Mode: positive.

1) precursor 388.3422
# Dominant
101.059 [C5H9O2+] 129.054 [C6H9O3+] 149.023
# Intermediate
71.084 111.043 [C6H7O2+] 113.132 [C8H17+] 147.065 [C6H11O4+] 167.034 241.181 259.191
Call: The ion is C22H46NO4+. Likely class: Fatty Acyls. Estimated probability 0.92. Observed at 18.8 min.

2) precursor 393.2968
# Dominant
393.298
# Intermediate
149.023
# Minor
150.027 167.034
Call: C22H42NaO4+; most likely C22H42O4 as [M+Na]+. No structure assigned. Observed at 18.7 min.

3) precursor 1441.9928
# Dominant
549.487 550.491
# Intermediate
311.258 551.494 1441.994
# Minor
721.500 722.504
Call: The ion is C76H147O20P2+. This ion alone may not settle the call. Some main peaks are unassigned, so the spectrum may be mixed. Observed at 18.7 min.

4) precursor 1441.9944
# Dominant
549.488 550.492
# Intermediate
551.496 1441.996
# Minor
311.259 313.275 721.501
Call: The ion is C76H147O20P2+. This ion alone may not settle the call. Some main peaks are unassigned, so the spectrum may be mixed. Observed at 18.7 min.

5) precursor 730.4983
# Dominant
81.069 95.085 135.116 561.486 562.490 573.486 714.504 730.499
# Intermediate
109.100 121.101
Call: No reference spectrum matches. Formula candidates: C39H73NO9P+, score 0.27. Small ions: 135.116 C10H15+, 109.100 C8H13+, 95.085 C7H11+, 81.069 C6H9+. Observed at 18.6 min.

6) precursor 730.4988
# Dominant
141.128 [C9H17O+] 155.106 [C9H15O2+] 223.206 589.482 [C37H65O5+] 730.500 [C39H73NO9P+ precursor]
# Intermediate
95.085 [C7H11+] 121.101 561.488 573.491 714.509
Call: A weak lead: PE 34:3;O, C39H72NO9P, [M+H]+. Estimated probability 0.50. Observed at 18.7 min.

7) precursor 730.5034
# Dominant
95.085 [C7H11+] 109.100 [C8H13+] 155.107 [C9H15O2+] 223.206 [C15H27O+] 561.486 [C36H65O4+] 589.482 [C37H65O5+] 714.507 730.501 [C39H73NO9P+ precursor]
# Intermediate
141.127 [C9H17O+] 573.489
Call: Tentative composition C39H73NO9P+. Estimated probability 0.51. Observed at 18.7 min.

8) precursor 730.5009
# Dominant
141.127 [C9H17O+] 155.106 [C9H15O2+] 223.206 [C15H27O+] 589.483 [C37H65O5+] 730.501 [C39H73NO9P+ precursor]
# Intermediate
81.069 [C6H9+] 95.085 [C7H11+] 109.101 [C8H13+] 121.101 714.507
Call: A weak lead: PE 34:3;O, C39H72NO9P, [M+H]+. Estimated probability 0.50. Observed at 18.8 min.

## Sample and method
Organism: Pseudoalteromonas
Mass spectrometer: impact II
Preparation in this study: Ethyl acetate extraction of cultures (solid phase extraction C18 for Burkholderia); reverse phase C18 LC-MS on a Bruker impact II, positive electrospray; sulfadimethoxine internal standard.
Sample: material: bacterial culture from coral isolate; extract: dried (lyophilized) material
MassIVE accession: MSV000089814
